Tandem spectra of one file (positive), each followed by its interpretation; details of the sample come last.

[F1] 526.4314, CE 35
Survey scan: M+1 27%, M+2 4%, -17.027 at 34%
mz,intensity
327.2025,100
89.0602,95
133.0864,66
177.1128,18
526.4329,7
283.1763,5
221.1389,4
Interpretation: Likely formula C27H56O8 ([M+NH4]+, ion C27H60NO8+). Observed at 11.3 min.
Peak assignments: m/z 283.1763 C12H27O7+; m/z 327.2025 C14H31O8+; m/z 526.4329 precursor

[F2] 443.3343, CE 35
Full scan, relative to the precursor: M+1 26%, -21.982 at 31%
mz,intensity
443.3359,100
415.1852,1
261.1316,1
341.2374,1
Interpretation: The ion is C23H48NaO6+. This ion alone may not settle the call. Observed at 11.4 min.

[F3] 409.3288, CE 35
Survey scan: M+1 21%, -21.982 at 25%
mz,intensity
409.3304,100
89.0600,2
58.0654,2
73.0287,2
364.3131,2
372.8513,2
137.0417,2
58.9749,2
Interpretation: The ion is C23H46NaO4+. This ion alone may not settle the call. Observed at 11.4 min.

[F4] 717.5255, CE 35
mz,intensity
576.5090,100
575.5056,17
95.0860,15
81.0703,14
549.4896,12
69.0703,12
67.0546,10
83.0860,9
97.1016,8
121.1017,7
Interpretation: The ion is C39H75NO8P+. The selected precursor is its M+1 isotope peak. Observed at 11.4 min.

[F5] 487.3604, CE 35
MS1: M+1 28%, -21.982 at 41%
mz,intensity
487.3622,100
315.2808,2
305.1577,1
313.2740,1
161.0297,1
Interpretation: The ion is C25H52NaO7+. This ion alone may not settle the call. Observed at 11.4 min.

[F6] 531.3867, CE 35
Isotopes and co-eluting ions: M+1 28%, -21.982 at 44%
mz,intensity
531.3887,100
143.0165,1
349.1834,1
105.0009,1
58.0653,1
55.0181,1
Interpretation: The ion is C27H56NaO8+. This ion alone may not settle the call. Observed at 11.4 min.

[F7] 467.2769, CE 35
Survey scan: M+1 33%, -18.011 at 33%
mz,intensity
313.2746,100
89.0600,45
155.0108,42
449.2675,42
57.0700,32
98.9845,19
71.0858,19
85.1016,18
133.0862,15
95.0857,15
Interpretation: Likely the lipid LPG 16:0 (C22H45O9P, [M+H-H2O]+). Observed at 11.4 min.
Peak assignments: m/z 57.0700 C4H9+; m/z 71.0858 C5H11+; m/z 85.1016 C6H13+; m/z 89.0600 C4H9O2+; m/z 95.0857 C7H11+; m/z 98.9845 H4O4P+; m/z 133.0862 C6H13O3+; m/z 155.0108 C3H8O5P+; m/z 313.2746 C19H37O3+; m/z 449.2675 C22H42O7P+ (loss of H2O)

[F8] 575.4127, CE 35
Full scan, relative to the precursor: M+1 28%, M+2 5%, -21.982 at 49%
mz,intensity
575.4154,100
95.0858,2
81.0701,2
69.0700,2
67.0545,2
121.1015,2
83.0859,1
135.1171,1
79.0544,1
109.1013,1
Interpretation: Likely formula C29H60O9 ([M+Na]+, ion C29H60NaO9+). Class: Organooxygen compounds. This ion alone may not settle the call. Observed at 11.4 min.
Peak assignments: m/z 67.0545 C5H7+; m/z 69.0700 C5H9+; m/z 79.0544 C6H7+; m/z 81.0701 C6H9+; m/z 83.0859 C6H11+; m/z 95.0858 C7H11+; m/z 109.1013 C8H13+; m/z 121.1015 C9H13+; m/z 135.1171 C10H15+; m/z 575.4154 precursor

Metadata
Source: Vibrio cholerae
Mass spectrometer: Thermo Fusion Orbitrap
Method: rp pos
Strain: N16961 background
Material: bacterial cells
This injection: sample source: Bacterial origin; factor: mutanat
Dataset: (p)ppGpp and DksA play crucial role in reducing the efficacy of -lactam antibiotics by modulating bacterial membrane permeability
